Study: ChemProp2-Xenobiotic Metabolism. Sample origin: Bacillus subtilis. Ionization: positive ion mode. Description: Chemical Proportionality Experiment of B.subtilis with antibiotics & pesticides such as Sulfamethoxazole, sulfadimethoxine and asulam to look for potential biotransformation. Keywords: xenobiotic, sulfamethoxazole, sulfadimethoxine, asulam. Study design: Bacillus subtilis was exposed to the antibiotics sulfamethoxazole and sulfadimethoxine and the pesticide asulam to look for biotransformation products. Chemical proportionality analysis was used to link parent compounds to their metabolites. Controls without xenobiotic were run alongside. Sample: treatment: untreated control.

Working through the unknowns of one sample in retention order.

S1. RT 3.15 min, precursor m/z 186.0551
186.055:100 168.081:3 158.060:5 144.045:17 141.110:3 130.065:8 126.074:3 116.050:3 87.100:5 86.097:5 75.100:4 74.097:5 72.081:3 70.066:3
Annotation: Tentative composition C11H8NO2+.

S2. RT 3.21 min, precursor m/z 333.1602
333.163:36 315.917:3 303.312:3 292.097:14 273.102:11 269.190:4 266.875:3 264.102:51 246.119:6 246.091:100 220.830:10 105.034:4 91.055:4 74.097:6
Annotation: Ion C21H21N2O2+, likely [M+H]+ of C21H20N2O2; structure open. Estimated probability 0.81.
Fragment ions: m/z 333.163 C21H21N2O2+ precursor; m/z 273.102 C18H13N2O+ (loss of C3H8O); m/z 264.102 C17H14NO2+ (loss of C4H7N); m/z 246.091 C17H12NO+ (loss of C4H9NO); m/z 105.034 C7H5O+; m/z 74.097 C4H12N+

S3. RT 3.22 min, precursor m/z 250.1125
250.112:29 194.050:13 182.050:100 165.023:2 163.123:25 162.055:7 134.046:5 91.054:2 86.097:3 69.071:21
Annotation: [M+H]+ of C11H15N5S; best candidate, uncertain: N-(3-methylbut-2-enyl)-2-methylsulfanyl-7H-purin-6-amine, CSc1nc(NCC=C(C)C)c2[nH]cnc2n1. Estimated probability 0.60.
Structure candidates for C11H15N5S [M+H]+, most likely first: N-(3-methylbut-2-enyl)-2-methylsulfanyl-7H-purin-6-amine, CSc1nc(NCC=C(C)C)c2[nH]cnc2n1, p=60%; other, p=40%
Fragment ions: m/z 250.112 C11H16N5S+ precursor; m/z 194.050 C7H8N5S+ (loss of C4H8); m/z 182.050 C6H8N5S+ (loss of C5H8); m/z 163.123 C10H15N2+ (loss of CHN3S); m/z 134.046 C5H4N5+; m/z 69.071 C5H9+

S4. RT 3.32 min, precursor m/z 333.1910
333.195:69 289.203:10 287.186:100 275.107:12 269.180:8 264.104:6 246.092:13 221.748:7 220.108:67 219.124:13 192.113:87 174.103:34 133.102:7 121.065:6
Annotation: Mass differences fit CH2O2 to 287.186. By mass alone: 174.103 C10H12N3+.

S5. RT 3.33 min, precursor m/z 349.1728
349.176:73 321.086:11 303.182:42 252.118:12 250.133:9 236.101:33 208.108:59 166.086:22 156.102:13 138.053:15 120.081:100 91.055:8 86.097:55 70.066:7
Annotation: Ion C16H26N2NaO5+, likely [M+Na]+ of C16H26N2O5; structure open. Class: Carboxylic acids and derivatives. This ion alone may not settle the call. Estimated probability 0.84.
Fragment ions: m/z 349.176 C16H26N2NaO5+ precursor; m/z 166.086 C9H12NO2+; m/z 156.102 C8H14NO2+; m/z 138.053 C5H9NNaO2+; m/z 120.081 C8H10N+; m/z 91.055 C7H7+; m/z 86.097 C5H12N+; m/z 70.066 C4H8N+

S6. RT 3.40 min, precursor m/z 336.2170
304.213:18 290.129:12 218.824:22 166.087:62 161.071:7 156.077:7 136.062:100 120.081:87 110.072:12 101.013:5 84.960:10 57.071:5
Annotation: Tentative composition C19H30NO4+.

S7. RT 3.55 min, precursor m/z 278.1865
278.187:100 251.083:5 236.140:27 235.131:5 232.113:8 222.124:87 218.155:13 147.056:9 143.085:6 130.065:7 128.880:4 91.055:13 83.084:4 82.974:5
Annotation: Tentative composition C15H24N3O2+. Estimated probability 0.83.
Fragment ions: m/z 278.187 C15H24N3O2+ precursor; m/z 236.140 C12H18N3O2+ (loss of C3H6); m/z 222.124 C11H16N3O2+ (loss of C4H8); m/z 218.155 C14H20NO+ (loss of CH4N2O); m/z 147.056 C8H7N2O+; m/z 143.085 C11H11+; m/z 130.065 C9H8N+; m/z 91.055 C7H7+

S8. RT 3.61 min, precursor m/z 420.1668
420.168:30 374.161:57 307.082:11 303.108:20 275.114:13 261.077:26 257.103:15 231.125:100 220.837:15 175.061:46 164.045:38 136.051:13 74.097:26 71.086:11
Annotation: Ion C22H22N5O4+, likely [M+H]+ of C22H21N5O4; structure open. Class: Carboxylic acids and derivatives. Estimated probability 0.84.
Fragment ions: m/z 420.168 C22H22N5O4+ precursor; m/z 307.082 C16H11N4O3+; m/z 275.114 C13H15N4O3+; m/z 257.103 C13H13N4O2+; m/z 231.125 C12H15N4O+; m/z 175.061 C8H7N4O+; m/z 164.045 C7H6N3O2+; m/z 136.051 C6H6N3O+; m/z 74.097 C4H12N+; m/z 71.086 C5H11+
